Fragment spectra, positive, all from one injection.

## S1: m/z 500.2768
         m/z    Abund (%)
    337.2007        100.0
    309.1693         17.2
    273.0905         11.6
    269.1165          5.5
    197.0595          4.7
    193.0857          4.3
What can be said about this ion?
Formula candidates: C25H43NO7P+, score 0.66; C30H39NNaO4+, score 0.08. Top candidate: [M+H]+ of C25H42NO7P. Retention 6.4 min.

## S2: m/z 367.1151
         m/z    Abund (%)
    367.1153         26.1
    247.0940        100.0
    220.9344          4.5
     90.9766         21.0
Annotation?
Best ion formula, uncertain: C19H20NaO6+. Estimated probability 0.73. Retention 9.9 min.
Ranked candidates for C19H20O6 [M+Na]+: 5-(2-hydroxybenzoyl)oxypentyl 2-hydroxybenzoate, O=C(OCCCCCOC(=O)c1ccccc1O)c1ccccc1O (0.26) | other (0.74)

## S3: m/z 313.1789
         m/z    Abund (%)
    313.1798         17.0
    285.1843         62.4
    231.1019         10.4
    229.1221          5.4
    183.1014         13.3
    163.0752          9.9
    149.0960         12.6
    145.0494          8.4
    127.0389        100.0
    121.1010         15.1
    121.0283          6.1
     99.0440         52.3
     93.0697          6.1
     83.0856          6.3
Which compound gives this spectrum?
Precursor loses CO to 285.1843. Best ion formula, uncertain: C20H25O3+. Estimated probability 0.87. Retention 6.5 min.

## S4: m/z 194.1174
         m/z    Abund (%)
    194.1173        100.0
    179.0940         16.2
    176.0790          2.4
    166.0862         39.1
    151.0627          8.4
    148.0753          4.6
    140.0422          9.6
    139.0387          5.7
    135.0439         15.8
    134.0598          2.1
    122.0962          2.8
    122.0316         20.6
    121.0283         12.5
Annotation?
Precursor loses C2H4 to 166.0862, C2H6O to 148.0753, C3H9N to 135.0439. Likely Ethyl 4-(dimethylamino)benzoate, CCOC(=O)c1ccc(N(C)C)cc1 or a close isomer (C11H15NO2, [M+H]+). Likely class: Benzene and substituted derivatives. Estimated probability 0.83. Retention 6.3 min.
Ranked candidates for C11H15NO2 [M+H]+: Ethyl 4-(dimethylamino)benzoate, CCOC(=O)c1ccc(N(C)C)cc1 (0.25) | other (0.75)

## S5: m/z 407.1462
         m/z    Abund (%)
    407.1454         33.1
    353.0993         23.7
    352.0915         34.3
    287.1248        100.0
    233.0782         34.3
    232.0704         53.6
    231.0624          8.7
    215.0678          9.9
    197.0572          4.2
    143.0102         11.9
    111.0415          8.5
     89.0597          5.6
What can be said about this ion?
Best ion formula, uncertain: C22H24NaO6+. Estimated probability 0.81. Retention 5.8 min.

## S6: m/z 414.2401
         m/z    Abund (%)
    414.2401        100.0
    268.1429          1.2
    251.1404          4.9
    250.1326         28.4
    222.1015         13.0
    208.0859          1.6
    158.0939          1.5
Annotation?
Formula candidates: C21H37NO5P+, score 0.13. Retention 6.1 min.

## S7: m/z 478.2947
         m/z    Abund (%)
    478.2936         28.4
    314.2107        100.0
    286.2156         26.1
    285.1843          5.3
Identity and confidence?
Best ion formula, uncertain: C30H40NO4+. Estimated probability 0.82. Retention 6.9 min.

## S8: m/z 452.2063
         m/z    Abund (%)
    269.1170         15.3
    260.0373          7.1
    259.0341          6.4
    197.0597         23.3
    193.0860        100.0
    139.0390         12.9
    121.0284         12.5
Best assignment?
Best ion formula, uncertain: C26H30NO6+. Estimated probability 0.81. Retention 5.9 min.

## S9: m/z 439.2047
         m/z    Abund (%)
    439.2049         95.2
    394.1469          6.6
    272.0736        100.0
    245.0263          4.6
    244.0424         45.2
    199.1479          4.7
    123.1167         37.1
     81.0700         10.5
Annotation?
Best ion formula, uncertain: C25H31N2O3S+. Estimated probability 0.64. Retention 5.7 min.

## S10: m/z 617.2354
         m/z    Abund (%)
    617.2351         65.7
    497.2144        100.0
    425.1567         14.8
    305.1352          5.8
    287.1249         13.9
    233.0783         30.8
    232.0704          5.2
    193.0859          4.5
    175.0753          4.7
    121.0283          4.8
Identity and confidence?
Formula candidates: C33H38NaO10+, score 0.32. Retention 5.7 min.

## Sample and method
Species: Homo sapiens
Instrument: Q Exactive
Sample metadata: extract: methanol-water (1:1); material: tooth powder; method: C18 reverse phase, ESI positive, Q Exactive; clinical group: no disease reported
Project: phase2 1000 teeth
Tags: Teeth, Stains
MassIVE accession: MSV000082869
